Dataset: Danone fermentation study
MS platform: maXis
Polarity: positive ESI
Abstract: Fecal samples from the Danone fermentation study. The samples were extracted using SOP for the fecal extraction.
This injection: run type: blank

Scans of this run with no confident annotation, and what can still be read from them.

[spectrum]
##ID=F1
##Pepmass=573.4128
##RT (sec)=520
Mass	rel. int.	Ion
80.9483	3
109.0979	3
113.1275	3
116.0841	4
127.0790	4
137.1071	5
157.1239	3
159.1202	4
186.0320	3
201.0549	2
215.1394	3
267.1328	2
269.7203	2
301.3094	3
317.0882	3
317.1718	100	C17H26NaO4+
318.1726	16
334.2520	3
337.1092	3
361.2505	3
365.1325	6
380.0620	2
405.1430	3
406.9777	3
411.3693	4
412.2770	3
412.3868	5
443.2783	3
533.1035	3
568.2142	3
570.4293	3
571.0621	4
571.4009	8
571.4457	6
571.8152	3
573.4092	51	C33H58NaO6+ (precursor)
ID: Ion formula probably C33H58NaO6+. A better scan would help confirm this.

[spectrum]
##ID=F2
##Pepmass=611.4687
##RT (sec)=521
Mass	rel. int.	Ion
81.0307	3
81.0732	3
87.0424	5
119.0907	3
123.1172	2
133.0999	4
148.1207	2
149.0932	2
163.1439	3
173.1058	3
187.1456	3
189.1134	3
192.1825	3
201.1654	3
205.1926	9
214.1628	3
215.1607	4
217.1563	2
229.1962	2
241.2003	3
257.2164	2
269.2230	3
285.2246	3
302.2131	2
309.2512	3
327.2643	3
338.1058	2
405.3556	5	C23H49O5+
423.3638	100	C30H47O+ (C9H16O4 lost)
424.3664	38
425.3628	7	C26H49O4+ (C13H14O lost)
426.3715	3
608.4909	3
608.9168	3
609.2498	2
609.4668	9
ID: Ion C39H63O5+, likely [M+H]+ of C39H62O5; structure open. A better scan would help confirm this.

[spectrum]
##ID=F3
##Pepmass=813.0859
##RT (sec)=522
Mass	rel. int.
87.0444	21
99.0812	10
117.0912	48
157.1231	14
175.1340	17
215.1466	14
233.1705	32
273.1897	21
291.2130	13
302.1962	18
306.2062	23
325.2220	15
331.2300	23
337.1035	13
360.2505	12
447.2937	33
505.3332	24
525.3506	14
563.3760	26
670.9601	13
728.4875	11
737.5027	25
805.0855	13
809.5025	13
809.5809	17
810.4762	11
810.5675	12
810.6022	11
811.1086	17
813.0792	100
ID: Low-mass fragments fit 157.1231 C9H17O2+, 117.0912 C6H13O2+, 99.0812 C6H11O+, 87.0444 C4H7O2+.

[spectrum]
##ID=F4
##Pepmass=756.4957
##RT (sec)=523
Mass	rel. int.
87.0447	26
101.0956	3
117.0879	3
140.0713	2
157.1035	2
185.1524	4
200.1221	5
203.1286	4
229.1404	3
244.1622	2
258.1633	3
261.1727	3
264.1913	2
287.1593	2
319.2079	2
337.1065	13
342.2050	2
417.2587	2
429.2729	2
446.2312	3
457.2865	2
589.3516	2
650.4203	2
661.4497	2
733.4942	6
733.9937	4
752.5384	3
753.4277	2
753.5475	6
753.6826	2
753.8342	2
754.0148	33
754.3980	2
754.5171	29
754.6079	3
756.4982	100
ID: Low-mass fragments fit 140.0713 C7H10NO2+, 87.0447 C4H7O2+.

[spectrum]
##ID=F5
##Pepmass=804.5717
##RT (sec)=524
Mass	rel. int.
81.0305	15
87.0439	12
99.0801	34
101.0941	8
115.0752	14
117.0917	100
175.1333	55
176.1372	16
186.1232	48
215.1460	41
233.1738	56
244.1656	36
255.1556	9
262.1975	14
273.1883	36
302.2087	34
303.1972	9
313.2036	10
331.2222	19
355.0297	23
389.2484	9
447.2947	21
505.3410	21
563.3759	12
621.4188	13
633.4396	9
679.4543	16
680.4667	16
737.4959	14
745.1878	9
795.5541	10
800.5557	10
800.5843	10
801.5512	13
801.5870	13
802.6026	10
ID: Low-mass fragments fit 117.0917 C6H13O2+, 87.0439 C4H7O2+.

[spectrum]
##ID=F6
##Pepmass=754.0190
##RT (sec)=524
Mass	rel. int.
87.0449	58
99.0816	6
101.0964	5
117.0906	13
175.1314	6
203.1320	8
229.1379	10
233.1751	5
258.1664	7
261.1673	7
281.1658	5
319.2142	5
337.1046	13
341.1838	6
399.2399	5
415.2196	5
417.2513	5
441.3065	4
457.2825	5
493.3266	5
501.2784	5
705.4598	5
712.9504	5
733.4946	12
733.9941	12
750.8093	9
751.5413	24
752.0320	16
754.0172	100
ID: Low-mass fragments fit 101.0964 C6H13O+, 87.0449 C4H7O2+.

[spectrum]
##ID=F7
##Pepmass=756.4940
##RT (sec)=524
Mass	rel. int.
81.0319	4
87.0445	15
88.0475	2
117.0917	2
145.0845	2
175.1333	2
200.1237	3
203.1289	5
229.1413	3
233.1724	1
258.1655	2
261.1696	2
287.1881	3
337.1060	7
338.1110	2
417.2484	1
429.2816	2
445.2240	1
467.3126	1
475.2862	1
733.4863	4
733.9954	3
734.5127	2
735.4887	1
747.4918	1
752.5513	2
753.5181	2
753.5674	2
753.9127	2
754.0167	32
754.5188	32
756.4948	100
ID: Low-mass fragments fit 117.0917 C6H13O2+, 87.0445 C4H7O2+.

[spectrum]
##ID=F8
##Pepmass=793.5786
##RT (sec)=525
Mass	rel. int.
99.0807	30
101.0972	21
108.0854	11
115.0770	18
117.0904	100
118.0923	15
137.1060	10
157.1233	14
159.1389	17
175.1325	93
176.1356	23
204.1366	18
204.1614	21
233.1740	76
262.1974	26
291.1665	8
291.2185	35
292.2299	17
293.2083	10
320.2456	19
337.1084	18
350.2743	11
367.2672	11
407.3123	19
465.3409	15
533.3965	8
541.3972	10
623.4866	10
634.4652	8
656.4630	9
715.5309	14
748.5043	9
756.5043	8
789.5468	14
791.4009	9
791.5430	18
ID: Precursor loses C6H6 to 715.5309. Low-mass fragments fit 159.1389 C9H19O2+, 157.1233 C9H17O2+, 99.0807 C6H11O+.

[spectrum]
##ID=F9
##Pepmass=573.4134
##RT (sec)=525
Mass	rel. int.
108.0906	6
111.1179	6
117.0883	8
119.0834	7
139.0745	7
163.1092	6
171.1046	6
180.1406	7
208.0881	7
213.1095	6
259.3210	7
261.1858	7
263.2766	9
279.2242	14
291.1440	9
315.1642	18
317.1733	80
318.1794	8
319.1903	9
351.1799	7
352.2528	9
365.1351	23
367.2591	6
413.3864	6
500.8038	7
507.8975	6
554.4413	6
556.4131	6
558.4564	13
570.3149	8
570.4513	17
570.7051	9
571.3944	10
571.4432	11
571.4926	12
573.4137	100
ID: Ion formula probably C33H58NaO6+. A better scan would help confirm this.

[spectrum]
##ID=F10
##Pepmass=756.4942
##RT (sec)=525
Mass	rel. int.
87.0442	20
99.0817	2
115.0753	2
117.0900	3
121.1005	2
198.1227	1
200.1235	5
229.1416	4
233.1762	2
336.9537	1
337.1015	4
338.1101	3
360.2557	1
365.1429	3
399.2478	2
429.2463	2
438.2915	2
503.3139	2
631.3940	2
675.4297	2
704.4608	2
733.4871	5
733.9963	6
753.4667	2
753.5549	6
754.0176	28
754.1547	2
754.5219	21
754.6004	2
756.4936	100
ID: Low-mass fragments fit 121.1005 C9H13+, 87.0442 C4H7O2+.

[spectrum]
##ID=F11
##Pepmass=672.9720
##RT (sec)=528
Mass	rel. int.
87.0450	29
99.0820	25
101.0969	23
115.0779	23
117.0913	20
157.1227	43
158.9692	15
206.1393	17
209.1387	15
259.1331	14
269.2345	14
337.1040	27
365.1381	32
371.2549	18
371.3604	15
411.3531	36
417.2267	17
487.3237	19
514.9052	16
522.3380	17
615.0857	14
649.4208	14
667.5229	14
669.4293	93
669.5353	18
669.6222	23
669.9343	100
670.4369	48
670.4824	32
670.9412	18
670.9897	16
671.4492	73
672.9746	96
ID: Low-mass fragments fit 157.1227 C9H17O2+, 117.0913 C6H13O2+, 101.0969 C6H13O+, 87.0450 C4H7O2+.

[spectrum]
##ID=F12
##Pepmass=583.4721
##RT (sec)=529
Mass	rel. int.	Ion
80.9477	10
87.0457	9
101.0720	8
109.1015	22	C8H13+
133.1114	13
134.1018	13
149.1333	13	C11H17+
153.1250	8
165.0704	7	C13H9+
169.0946	10
171.1190	10
190.9032	10
200.1569	9
230.8728	8
242.2872	14
251.2320	8
258.9015	9
281.2454	7
300.1963	9
355.1973	10
395.3679	56	C29H47+ (C9H16O4 lost)
396.3678	23
412.8832	7
414.3945	8
423.3607	100	C30H47O+ (C8H16O3 lost)
424.3723	27	C30H48O+•
425.3694	16
492.3168	8
563.4373	10
580.4113	11
580.4648	12
581.1656	7
581.3095	11
581.3949	9
581.5111	9
581.6201	8
ID: Ion formula probably C38H63O4+.

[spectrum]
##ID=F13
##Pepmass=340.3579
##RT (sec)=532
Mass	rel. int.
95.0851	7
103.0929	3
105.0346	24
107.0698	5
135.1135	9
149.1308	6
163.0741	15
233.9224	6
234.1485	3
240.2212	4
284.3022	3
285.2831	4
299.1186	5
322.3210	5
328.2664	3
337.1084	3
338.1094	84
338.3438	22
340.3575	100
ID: Low-mass fragments fit 107.0698 C4H11O3+, 95.0851 C7H11+.

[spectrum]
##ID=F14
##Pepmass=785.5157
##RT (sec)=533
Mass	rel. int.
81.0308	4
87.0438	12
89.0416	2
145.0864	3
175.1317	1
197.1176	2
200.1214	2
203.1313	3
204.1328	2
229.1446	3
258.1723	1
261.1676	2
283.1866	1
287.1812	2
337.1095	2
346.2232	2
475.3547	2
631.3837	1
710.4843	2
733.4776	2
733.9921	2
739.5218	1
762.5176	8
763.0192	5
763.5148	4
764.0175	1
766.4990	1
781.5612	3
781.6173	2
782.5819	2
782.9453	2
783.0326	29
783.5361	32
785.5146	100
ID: Low-mass fragments fit 145.0864 C7H13O3+, 87.0438 C4H7O2+.

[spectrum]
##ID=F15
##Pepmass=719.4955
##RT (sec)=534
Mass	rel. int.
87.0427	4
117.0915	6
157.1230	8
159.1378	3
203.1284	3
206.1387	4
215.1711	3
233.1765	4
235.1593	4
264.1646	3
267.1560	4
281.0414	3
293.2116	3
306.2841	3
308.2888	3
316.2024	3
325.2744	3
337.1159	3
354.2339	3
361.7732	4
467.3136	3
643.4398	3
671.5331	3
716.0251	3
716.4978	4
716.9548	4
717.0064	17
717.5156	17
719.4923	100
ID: Low-mass fragments fit 157.1230 C9H17O2+, 117.0915 C6H13O2+.
